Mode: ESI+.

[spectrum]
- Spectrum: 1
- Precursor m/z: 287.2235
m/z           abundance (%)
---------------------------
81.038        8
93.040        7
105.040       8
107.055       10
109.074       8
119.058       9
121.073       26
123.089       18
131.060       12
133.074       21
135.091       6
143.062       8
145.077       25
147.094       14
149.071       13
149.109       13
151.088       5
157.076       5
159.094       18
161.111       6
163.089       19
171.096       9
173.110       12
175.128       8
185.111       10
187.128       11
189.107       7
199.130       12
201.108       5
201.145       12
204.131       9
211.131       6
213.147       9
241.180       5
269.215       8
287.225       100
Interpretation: Losses from the precursor: C2H6O to 241.180. Fragments with one fitting formula: 157.076 C10H9N2+, 131.060 C8H7N2+. It comes off at 367 s.

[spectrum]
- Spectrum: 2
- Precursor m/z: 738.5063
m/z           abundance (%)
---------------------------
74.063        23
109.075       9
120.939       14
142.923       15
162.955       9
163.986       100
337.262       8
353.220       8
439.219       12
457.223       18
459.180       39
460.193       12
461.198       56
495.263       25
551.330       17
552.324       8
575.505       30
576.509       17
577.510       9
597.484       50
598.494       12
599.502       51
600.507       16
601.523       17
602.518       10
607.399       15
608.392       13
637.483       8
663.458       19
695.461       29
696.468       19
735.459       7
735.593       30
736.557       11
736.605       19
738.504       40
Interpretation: Tentative composition C41H73NO8P+. A better scan would help confirm this. It comes off at 506 s.

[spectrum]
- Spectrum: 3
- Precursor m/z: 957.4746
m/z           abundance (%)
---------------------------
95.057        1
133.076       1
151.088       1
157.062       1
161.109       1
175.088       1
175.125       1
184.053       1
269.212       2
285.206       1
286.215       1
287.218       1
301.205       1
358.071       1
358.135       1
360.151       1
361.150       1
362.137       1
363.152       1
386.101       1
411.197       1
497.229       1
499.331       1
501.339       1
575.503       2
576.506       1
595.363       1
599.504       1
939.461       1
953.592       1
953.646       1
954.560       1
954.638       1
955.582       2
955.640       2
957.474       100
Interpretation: Losses from the precursor: H2O to 939.461. Fragments with one fitting formula: 133.076 C8H9N2+. It comes off at 372 s.

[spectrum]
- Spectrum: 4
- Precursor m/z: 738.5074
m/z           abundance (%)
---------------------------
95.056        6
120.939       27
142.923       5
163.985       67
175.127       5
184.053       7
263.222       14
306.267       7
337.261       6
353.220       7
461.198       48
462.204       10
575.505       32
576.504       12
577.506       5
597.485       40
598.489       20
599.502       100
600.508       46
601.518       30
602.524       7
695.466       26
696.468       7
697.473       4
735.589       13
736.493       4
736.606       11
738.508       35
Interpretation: Probably PE 34:2, C39H74NO8P, as [M+Na]+. Another ion of the same compound would help confirm this. It comes off at 548 s.
Assigned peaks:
  263.222 = C14H31O4+
  575.505 = C37H67O4+
  597.485 = C37H66NaO4+
  599.502 = C37H68NaO4+
  601.518 = C37H70NaO4+
  738.508 = C39H74NNaO8P+ precursor

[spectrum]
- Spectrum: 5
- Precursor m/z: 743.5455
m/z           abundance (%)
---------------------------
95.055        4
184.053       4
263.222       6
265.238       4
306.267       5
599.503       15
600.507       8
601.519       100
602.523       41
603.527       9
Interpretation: Tentative composition C41H77NO8P+. The selected precursor is its M+1 isotope peak. It comes off at 398 s.

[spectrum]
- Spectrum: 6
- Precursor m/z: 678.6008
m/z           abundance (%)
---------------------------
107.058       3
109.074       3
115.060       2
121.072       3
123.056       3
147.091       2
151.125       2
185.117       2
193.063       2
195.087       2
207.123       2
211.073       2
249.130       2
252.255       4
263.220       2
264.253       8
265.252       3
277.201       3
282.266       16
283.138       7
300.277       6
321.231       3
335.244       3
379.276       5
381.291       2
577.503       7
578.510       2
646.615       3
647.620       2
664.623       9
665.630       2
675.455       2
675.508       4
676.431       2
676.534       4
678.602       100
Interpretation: Composition C40H81NNaO5+; not identified further. Another ion of the same compound would help confirm this. It comes off at 442 s.

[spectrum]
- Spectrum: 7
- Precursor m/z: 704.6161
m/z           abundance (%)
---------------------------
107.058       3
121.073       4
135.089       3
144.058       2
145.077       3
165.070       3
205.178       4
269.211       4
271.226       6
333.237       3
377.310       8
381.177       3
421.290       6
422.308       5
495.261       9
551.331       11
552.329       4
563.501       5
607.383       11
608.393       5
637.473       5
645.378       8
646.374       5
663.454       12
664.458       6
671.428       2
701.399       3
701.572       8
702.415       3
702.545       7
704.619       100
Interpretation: Composition C42H83NNaO5+; not identified further. Another ion of the same compound would help confirm this. It comes off at 476 s.

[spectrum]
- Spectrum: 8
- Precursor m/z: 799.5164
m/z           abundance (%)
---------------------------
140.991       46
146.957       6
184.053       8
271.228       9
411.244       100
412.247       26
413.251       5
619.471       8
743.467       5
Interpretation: Tentative composition C48H72NaO8+. Some main peaks are unassigned, so the spectrum may be mixed. It comes off at 354 s.

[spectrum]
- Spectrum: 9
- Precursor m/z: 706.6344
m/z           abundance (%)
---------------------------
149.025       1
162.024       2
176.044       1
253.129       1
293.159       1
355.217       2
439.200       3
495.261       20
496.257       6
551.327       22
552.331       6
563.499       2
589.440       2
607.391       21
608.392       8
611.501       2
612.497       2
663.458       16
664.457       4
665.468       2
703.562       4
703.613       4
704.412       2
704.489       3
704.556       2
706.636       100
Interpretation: Tentative composition C42H85NNaO5+. Another ion of the same compound would help confirm this. It comes off at 541 s.

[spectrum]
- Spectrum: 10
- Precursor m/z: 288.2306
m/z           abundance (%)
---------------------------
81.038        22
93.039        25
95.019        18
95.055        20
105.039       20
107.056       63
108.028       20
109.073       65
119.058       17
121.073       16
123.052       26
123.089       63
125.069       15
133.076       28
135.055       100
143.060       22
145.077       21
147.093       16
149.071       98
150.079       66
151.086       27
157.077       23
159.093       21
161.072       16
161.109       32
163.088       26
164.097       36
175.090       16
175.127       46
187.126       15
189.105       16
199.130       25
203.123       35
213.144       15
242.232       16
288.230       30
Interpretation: No confident match or formula. It comes off at 374 s.

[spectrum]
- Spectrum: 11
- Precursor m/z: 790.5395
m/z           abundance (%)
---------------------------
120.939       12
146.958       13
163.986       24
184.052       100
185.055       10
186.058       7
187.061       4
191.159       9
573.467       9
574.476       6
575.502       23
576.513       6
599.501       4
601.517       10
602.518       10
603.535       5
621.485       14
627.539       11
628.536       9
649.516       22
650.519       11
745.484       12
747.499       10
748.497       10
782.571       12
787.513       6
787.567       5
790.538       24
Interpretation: Tentatively the lipid PE 40:7 (C45H76NO8P, [M+H]+). It comes off at 425 s.
Assigned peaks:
  187.061 = C8H11O5+
  575.502 = C37H67O4+
  599.501 = C39H67O4+
  601.517 = C39H69O4+
  603.535 = C39H71O4+
  627.539 = C44H69NO+•
  745.484 = C43H70O8P+ (loss of C2H7N)
  747.499 = C43H72O8P+ (loss of C2H5N)
  790.538 = C45H77NO8P+ precursor

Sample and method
Organism or sample type: Atheniella aurantiidisca
Acquired on: impact HD
Sample: extract: methanol; setting: wild collected, mushroom festival, rural; material: mushroom fruiting body tissue
Project: Mount Pisgah Mushrooms 2019 Samples
Keywords: Mushrooms, Mount Pisgah
